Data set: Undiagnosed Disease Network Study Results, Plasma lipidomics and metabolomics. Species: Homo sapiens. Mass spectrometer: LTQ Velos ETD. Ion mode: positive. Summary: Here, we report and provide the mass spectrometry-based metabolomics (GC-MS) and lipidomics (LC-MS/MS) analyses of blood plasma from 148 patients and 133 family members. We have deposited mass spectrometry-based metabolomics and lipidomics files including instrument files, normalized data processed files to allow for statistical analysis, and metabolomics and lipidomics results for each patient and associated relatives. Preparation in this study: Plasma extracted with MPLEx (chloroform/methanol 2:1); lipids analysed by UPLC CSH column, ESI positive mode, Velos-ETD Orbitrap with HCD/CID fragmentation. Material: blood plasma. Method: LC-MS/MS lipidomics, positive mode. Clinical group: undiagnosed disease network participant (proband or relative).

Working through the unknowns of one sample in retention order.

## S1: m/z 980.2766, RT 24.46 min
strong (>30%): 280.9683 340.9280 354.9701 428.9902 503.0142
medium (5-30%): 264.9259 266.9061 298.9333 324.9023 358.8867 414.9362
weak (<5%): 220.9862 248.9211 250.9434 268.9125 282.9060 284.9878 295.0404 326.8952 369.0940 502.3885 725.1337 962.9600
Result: Likely siloxane background ion. This scan alone may not settle the call.

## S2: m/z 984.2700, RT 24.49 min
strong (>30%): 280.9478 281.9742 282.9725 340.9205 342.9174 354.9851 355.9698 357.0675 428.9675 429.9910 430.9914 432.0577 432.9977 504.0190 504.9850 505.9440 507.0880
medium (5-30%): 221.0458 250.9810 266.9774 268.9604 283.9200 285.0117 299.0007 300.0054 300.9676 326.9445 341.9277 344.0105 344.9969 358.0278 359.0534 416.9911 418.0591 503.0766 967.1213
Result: Likely siloxane background ion. This scan alone may not settle the call.

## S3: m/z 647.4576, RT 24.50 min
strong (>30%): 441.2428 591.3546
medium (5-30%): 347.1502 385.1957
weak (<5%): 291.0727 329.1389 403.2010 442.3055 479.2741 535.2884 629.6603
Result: The ion is C42H64O3P+. This scan alone may not settle the call. Some main peaks are unassigned, so the spectrum may be mixed.

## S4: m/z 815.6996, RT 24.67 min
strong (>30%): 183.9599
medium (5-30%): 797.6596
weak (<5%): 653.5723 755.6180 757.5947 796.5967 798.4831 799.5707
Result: Best ion formula, uncertain: C47H96N2O6P+. This scan alone may not settle the call. Some main peaks are unassigned, so the spectrum may be mixed.

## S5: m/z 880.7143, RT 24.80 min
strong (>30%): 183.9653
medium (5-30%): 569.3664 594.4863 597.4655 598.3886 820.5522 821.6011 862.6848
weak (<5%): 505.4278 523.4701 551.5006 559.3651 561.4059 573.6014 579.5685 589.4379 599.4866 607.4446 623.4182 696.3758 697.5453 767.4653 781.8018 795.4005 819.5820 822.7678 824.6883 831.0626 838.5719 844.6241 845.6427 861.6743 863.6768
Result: Best ion formula, uncertain: C52H99NO7P+. This scan alone may not settle the call.

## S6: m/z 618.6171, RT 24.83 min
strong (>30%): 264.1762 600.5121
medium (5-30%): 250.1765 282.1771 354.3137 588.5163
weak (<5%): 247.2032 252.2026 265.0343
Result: The ion is C41H80NO2+. This scan alone may not settle the call. Some main peaks are unassigned, so the spectrum may be mixed.

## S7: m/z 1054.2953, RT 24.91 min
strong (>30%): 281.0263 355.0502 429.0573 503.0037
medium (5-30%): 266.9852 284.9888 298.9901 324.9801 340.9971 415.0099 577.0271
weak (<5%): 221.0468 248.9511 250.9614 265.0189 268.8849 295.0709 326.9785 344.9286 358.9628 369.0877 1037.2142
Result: Likely siloxane background ion. This scan alone may not settle the call.

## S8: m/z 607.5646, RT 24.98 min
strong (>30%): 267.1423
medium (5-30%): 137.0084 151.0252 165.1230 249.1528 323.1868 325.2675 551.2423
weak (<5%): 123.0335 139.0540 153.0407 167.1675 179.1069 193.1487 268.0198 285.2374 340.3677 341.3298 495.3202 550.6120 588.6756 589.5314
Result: The ion is C39H75O4+. This scan alone may not settle the call.

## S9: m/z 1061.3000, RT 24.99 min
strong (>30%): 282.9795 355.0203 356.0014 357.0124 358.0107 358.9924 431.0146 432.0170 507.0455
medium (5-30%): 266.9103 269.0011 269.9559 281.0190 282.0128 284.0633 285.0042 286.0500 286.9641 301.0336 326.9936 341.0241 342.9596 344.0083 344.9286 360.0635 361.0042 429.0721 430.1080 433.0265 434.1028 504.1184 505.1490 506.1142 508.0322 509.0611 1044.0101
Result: Likely siloxane background ion. This scan alone may not settle the call.

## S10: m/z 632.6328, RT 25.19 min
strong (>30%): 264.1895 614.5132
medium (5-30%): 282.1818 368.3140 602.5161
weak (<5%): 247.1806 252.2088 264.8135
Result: Best ion formula, uncertain: C42H82NO2+. This scan alone may not settle the call. Some main peaks are unassigned, so the spectrum may be mixed.

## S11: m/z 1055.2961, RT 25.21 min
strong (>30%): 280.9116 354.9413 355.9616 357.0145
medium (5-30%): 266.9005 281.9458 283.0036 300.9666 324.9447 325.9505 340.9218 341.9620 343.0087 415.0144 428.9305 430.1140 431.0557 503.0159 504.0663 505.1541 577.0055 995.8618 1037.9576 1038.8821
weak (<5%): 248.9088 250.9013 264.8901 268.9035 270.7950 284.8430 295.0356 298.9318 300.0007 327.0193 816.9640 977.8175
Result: Likely siloxane background ion. This scan alone may not settle the call.

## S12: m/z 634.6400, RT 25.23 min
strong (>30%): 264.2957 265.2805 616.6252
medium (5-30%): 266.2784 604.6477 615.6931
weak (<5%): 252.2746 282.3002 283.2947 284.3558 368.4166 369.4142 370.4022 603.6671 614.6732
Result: Best ion formula, uncertain: C42H82NO2+. The selected precursor is its M+2 isotope peak.

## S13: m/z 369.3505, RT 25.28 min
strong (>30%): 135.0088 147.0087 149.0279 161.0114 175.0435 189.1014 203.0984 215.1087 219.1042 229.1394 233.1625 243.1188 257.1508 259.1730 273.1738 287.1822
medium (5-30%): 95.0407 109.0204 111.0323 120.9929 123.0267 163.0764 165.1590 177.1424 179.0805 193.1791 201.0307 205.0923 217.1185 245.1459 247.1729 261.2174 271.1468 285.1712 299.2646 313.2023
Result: The ion is C27H45+. This scan alone may not settle the call. Some main peaks are unassigned, so the spectrum may be mixed.

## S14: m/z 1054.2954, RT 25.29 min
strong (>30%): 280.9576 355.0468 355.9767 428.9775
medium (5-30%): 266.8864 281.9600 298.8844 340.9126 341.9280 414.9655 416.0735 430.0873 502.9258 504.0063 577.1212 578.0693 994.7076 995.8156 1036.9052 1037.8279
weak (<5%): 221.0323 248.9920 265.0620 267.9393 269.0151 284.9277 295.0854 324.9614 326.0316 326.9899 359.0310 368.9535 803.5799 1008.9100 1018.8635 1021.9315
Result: Likely siloxane background ion. This scan alone may not settle the call.

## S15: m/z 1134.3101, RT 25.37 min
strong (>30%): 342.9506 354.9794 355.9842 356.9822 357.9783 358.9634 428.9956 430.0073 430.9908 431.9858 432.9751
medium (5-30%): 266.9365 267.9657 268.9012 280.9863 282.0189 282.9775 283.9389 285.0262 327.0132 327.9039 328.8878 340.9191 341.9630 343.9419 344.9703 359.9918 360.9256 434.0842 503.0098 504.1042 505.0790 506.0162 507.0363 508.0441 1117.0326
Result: Likely siloxane background ion. This scan alone may not settle the call.

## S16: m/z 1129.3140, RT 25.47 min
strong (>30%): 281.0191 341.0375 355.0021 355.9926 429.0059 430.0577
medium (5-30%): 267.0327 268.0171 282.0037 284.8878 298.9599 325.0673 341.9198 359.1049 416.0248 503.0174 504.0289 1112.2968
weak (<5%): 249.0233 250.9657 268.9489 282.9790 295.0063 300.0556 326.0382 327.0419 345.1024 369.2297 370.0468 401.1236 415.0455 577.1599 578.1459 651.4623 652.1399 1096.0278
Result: Likely siloxane background ion. This scan alone may not settle the call.
